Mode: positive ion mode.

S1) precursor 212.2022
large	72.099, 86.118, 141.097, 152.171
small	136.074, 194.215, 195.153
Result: Best ion formula, uncertain: C13H26NO+. A better scan would help confirm this. Some main peaks are unassigned, so the spectrum may be mixed. RT 28.4 min.

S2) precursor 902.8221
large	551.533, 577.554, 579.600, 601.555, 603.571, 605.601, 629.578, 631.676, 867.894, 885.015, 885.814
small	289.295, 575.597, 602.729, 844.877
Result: Ion formula C57H108NO6+; adduct and structure open. RT 28.5 min.

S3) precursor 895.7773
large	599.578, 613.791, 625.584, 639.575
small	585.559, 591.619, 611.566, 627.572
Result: Ion formula C56H104NaO6+; adduct and structure open. A better scan would help confirm this. RT 28.5 min.

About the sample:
Sample origin: Homo sapiens
Mass spectrometer: LTQ Orbitrap Velos
Sample: material: cells; time: 48 h; treatment: viral protein NSP1 plasmid; strain: HEK293T
Data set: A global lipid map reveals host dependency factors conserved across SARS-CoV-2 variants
